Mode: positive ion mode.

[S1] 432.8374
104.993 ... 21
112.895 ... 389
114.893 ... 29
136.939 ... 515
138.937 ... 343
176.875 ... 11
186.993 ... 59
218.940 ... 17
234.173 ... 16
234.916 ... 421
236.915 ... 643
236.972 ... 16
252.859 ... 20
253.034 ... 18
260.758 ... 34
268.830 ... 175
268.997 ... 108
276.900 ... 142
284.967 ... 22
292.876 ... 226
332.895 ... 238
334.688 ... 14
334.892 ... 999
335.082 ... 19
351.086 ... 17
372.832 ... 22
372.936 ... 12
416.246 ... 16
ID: Likely inorganic or metal-containing ion. Retention 24 s.

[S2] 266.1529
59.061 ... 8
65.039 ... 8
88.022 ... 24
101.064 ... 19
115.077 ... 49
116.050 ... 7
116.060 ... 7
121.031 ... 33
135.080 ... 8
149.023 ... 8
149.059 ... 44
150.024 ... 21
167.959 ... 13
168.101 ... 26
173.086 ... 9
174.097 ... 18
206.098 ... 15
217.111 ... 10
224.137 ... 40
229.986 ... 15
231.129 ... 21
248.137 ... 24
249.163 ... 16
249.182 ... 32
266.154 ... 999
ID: Fragments with one fitting formula: 116.050 C8H6N+, 65.039 C5H5+, 59.061 C2H7N2+. No confident formula. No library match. Retention 31 s.

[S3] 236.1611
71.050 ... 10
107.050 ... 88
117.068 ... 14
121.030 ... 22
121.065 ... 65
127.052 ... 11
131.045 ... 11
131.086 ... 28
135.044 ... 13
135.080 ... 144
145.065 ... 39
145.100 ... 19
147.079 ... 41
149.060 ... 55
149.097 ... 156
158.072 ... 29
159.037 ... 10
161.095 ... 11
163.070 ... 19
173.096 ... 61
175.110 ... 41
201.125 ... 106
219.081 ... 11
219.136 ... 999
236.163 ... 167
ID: Precursor loses H2O + NH3 to 201.125. Ranked ion formulas (unconfirmed): C12H23NNaO2+ (70% of fragment height). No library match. Retention 44 s.

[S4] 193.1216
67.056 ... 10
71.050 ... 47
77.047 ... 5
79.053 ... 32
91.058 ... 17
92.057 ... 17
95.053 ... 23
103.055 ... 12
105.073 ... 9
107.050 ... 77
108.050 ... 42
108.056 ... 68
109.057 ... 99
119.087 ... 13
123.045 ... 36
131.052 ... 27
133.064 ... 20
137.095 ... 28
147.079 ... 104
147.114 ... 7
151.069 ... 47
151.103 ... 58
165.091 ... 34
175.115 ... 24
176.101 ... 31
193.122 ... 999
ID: Composition C12H17O2+; not identified further. Retention 49 s.

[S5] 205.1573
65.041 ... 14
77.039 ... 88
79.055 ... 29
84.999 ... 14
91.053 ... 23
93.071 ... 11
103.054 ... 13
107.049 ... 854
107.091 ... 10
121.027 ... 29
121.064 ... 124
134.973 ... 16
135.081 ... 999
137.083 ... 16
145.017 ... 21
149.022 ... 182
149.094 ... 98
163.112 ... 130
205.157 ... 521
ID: Precursor loses C3H6 to 163.112. Fragments with one fitting formula: 135.081 C9H11O+, 77.039 C6H5+. Ranked ion formulas (unconfirmed): C14H21O+ (62% of fragment height). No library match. Retention 51 s.

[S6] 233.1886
93.075 ... 47
95.085 ... 58 (C7H11+)
107.050 ... 42 (C7H7O+)
113.096 ... 120 (C7H13O+)
117.072 ... 42
119.085 ... 97 (C9H11+)
121.029 ... 82
121.069 ... 45
121.103 ... 69
131.082 ... 53
133.102 ... 66 (C10H13+)
135.076 ... 71
135.115 ... 33
145.063 ... 37
149.060 ... 141
149.094 ... 77
159.116 ... 36 (C12H15+)
161.093 ... 26
162.102 ... 46
175.111 ... 56 (C12H15O+)
175.154 ... 56
176.120 ... 40
177.126 ... 71
189.163 ... 85 (C14H21+)
191.143 ... 777 (C13H19O+)
205.126 ... 35
215.180 ... 189 (C16H23+)
233.189 ... 999 (C16H25O+ precursor)
ID: Likely formula C16H24O ([M+H]+, ion C16H25O+). Retention 57 s.

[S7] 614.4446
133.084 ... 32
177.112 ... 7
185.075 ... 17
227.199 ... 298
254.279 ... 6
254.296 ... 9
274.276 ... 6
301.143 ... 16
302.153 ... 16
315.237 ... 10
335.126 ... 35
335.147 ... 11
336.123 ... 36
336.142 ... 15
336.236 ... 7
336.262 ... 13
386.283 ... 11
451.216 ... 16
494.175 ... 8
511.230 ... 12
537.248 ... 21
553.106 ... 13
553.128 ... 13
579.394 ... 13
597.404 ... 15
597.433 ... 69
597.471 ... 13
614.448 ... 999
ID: Ion formula probably C30H64NO11+. This scan alone may not settle the call. Retention 81 s.

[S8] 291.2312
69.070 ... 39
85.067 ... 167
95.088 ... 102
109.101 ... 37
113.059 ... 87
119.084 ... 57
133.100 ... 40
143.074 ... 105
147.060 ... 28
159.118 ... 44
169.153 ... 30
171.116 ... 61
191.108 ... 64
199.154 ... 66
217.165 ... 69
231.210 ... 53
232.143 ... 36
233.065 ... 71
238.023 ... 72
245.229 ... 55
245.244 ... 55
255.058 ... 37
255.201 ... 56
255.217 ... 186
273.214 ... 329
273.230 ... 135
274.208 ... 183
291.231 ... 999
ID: Ion formula probably C19H31O2+. Retention 85 s.

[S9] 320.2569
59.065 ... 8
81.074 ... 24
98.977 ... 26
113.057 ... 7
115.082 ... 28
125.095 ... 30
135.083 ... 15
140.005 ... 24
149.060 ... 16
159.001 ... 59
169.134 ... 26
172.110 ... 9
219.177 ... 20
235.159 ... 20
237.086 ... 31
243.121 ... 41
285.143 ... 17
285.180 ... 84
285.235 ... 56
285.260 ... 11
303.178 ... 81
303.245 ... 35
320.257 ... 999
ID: Composition C18H35NNaO2+; not identified further. Another ion of the same compound would help confirm this. Retention 85 s.

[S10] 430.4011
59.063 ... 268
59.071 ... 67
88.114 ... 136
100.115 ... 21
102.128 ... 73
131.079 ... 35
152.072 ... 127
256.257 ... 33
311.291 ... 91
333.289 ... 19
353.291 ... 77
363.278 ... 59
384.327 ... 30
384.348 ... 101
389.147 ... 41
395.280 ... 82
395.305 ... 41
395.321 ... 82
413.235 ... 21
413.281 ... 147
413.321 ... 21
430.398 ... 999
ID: Fragments with one fitting formula: 152.072 C8H10NO2+, 102.128 C6H16N+. No confident formula. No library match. Retention 88 s.

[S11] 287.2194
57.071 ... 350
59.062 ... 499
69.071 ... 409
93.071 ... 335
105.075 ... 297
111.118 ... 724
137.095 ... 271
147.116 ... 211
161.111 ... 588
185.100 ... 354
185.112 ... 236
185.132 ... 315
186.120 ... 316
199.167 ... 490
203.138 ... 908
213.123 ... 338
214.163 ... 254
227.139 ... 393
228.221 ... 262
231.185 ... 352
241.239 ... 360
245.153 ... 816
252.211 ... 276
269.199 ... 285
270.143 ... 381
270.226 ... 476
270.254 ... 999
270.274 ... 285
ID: Ion formula probably C16H31O4+. This scan alone may not settle the call. Retention 95 s.

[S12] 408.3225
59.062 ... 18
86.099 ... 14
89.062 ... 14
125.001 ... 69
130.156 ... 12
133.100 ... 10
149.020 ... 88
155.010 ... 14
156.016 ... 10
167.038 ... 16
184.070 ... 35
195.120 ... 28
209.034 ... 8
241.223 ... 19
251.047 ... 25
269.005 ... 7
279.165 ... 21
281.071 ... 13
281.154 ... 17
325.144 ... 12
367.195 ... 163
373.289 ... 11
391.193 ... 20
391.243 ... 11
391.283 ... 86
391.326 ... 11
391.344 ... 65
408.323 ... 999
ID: Ion formula probably C21H47NO4P+. Retention 100 s.

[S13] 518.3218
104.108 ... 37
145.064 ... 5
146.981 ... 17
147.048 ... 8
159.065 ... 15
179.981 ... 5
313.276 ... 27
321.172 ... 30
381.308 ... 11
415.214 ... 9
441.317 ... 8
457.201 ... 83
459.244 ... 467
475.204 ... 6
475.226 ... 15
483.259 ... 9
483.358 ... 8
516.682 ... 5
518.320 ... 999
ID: Composition C24H50NNaO7P+; not identified further. This scan alone may not settle the call. Retention 104 s.

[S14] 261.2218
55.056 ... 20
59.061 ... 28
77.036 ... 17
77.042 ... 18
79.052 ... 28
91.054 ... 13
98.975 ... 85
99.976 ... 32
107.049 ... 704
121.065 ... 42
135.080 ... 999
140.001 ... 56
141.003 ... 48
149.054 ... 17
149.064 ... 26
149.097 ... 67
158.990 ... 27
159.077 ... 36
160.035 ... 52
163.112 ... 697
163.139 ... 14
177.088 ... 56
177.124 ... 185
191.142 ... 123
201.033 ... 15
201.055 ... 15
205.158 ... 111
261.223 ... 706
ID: Ranked ion formulas (unconfirmed): C18H29O+ (48% of fragment height). Assuming C18H29O+: fragment formulas: 205.158 C14H21O+, 163.112 C11H15O+, 135.080 C9H11O+, 121.065 C8H9O+, 107.049 C7H7O+. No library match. Retention 110 s.

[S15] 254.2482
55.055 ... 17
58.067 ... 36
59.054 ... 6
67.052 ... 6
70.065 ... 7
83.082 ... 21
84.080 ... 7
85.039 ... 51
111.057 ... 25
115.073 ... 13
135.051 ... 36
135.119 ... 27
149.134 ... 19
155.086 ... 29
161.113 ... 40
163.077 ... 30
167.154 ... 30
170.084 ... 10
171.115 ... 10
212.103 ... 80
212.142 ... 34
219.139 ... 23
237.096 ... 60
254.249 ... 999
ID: Fragments with one fitting formula: 70.065 C4H8N+, 55.055 C4H7+. No confident formula. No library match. Retention 113 s.

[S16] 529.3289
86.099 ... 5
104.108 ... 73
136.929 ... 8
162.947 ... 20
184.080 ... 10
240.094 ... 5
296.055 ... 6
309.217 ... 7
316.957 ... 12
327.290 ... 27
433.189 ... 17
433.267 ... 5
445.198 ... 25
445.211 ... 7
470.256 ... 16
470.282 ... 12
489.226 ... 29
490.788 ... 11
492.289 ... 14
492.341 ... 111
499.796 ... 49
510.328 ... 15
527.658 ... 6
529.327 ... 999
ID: Precursor loses C3H9N to 470.256. Fragments with one fitting formula: 104.108 C5H14NO+. No confident formula. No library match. Retention 118 s.

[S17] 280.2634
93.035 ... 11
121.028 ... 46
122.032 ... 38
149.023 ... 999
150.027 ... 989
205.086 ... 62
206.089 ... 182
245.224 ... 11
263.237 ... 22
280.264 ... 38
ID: Ion formula probably C18H34NO+. Another ion of the same compound would help confirm this. Some main peaks are unassigned, so the spectrum may be mixed. Retention 124 s.

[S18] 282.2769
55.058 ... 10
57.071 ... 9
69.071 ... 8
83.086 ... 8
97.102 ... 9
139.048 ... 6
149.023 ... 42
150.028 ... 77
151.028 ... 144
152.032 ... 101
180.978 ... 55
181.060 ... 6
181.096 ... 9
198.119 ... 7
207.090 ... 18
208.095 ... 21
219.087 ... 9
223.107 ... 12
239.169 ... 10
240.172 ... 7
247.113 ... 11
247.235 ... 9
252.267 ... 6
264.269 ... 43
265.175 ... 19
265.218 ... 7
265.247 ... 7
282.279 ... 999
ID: Fragments with one fitting formula: 57.071 C4H9+. No confident formula. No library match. Retention 131 s.

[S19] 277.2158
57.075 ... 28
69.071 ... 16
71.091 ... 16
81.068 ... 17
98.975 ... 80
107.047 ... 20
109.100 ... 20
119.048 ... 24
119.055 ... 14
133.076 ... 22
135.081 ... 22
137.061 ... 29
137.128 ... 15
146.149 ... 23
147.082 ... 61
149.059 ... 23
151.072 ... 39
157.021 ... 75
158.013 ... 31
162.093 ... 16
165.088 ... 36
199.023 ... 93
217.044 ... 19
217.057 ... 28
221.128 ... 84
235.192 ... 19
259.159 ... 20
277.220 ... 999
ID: Fragments with one fitting formula: 135.081 C9H11O+. No confident formula. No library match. Retention 143 s.

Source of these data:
Organism: Mus musculus
Strain: C57BL/6
Material: dorsal root ganglia
Time: 24 weeks of age
Treatment: control diet
Project: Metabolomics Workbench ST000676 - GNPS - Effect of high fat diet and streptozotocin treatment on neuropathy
